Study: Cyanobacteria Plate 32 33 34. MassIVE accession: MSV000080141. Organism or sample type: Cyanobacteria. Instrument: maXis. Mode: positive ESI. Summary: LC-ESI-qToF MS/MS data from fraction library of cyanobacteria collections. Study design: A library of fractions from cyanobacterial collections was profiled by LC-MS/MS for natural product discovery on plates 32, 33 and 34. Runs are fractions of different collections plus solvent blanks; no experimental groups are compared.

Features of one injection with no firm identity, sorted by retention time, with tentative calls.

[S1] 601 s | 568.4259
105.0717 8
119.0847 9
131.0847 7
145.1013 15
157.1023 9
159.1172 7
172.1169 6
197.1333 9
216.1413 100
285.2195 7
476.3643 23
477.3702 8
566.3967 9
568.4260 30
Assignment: Low-mass fragments fit 159.1172 C12H15+, 145.1013 C11H13+, 131.0847 C10H11+.

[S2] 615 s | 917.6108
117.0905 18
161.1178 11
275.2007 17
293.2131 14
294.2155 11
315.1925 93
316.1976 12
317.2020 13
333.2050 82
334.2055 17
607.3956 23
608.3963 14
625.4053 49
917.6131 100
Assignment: Low-mass fragments fit 161.1178 C8H17O3+.

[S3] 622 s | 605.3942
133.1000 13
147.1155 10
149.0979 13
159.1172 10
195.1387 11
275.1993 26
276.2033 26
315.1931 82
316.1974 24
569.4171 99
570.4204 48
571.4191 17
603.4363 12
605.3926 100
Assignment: Neutral losses: HCl to 569.4171. Low-mass fragments fit 159.1172 C12H15+.

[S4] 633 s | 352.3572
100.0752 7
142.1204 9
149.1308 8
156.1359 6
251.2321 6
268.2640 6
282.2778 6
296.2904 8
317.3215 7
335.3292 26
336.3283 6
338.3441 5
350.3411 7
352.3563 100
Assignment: Ion formula probably C23H46NO+.

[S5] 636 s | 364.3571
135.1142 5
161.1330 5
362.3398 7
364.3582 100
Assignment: Ion formula probably C24H46NO+.

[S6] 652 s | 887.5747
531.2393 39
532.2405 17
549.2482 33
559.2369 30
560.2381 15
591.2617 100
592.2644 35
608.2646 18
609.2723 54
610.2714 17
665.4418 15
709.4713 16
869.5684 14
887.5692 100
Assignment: Ion formula probably C55H75N4O6+. This scan alone may not settle the call.
Peak assignments: 887.5692 C55H75N4O6+ (precursor); 609.2723 C35H37N4O6+; 608.2646 C35H36N4O6+•; 591.2617 C35H35N4O5+; 560.2381 C34H32N4O4+•; 559.2369 C34H31N4O4+; 549.2482 C33H33N4O4+; 531.2393 C33H31N4O3+
Candidates for C55H74N4O6 [M+H]+, with the chance of each: Bacteriochlorophyll B, CC=C1c2cc3[nH]c4c(c3C)C(=O)C(C(=O)OC)c4c3nc(cc4[nH]c(cc(n2)C1C)c(C(C)=O)c4C)C(C)C3CCC(=O)OCC=C(C)CCCC(C)CCCC(C)CCCC(C)C (0.13); something else (0.87)

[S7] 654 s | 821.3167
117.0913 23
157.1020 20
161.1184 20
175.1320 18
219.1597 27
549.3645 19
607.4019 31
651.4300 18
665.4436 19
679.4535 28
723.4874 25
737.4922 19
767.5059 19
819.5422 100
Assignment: Low-mass fragments fit 157.1020 C12H13+, 117.0913 C6H13O2+.

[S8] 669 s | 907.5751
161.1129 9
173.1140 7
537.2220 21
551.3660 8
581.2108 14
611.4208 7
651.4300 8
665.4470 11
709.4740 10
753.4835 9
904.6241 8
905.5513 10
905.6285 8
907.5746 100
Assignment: No confident match or formula.

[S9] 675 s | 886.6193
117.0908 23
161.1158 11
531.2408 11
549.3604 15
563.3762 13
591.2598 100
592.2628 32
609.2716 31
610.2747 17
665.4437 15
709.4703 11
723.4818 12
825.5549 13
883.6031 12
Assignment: Unknown.

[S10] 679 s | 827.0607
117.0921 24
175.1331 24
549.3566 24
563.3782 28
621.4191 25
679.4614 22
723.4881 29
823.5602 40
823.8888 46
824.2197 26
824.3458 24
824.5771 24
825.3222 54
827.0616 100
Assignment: Low-mass fragments fit 117.0921 C6H13O2+.

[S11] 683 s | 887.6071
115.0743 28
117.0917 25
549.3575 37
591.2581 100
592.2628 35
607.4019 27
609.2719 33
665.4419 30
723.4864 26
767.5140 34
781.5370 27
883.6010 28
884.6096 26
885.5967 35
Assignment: Low-mass fragments fit 117.0917 C6H13O2+.

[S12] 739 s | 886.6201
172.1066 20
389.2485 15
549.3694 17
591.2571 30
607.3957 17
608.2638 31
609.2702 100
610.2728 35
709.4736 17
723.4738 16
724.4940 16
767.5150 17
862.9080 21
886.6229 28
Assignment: No annotation.
